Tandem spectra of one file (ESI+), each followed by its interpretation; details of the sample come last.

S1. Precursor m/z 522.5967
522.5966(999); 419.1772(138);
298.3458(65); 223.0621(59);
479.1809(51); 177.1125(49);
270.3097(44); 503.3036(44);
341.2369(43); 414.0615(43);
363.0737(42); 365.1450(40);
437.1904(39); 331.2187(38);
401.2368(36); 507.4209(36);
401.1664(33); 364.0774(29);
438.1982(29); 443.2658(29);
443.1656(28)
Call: Ion formula probably C36H76N+. Retention 61 s.

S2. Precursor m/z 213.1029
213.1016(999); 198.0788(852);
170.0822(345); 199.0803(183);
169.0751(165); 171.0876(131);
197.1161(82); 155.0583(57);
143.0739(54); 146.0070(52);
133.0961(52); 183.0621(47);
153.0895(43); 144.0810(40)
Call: Ion formula probably C13H13N2O+. This spectrum alone may not be enough to confirm it. Estimated probability 0.75. Retention 165 s.
Assigned peaks: m/z 144.0810 C10H10N+ (C3H3NO lost); m/z 169.0751 C11H9N2+ (C2H4O lost); m/z 198.0788 C12H10N2O+•; m/z 213.1016 C13H13N2O+ (precursor)
Structure candidates for C13H12N2O [M+H]+, most likely first: Harmine, COc1ccc2c(c1)[nH]c1c(C)nccc12 0.55; 4-Methoxy-1-methyl-9h-pyrido[3,4-b]indole, COc1cnc(C)c2[nH]c3ccccc3c12 0.06; other 0.39

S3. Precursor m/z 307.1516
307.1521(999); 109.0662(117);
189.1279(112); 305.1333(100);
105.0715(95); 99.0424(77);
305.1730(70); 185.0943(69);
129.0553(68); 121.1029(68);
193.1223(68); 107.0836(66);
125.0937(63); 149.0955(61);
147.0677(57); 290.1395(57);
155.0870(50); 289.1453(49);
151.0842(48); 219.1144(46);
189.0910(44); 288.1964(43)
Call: Ion formula probably C15H24NaO5+. A better scan would help confirm this. Retention 169 s.

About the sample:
Source: Cyanobacteria
Acquired on: maXis
Data set: Cyanobacteria Plate 32 33 34
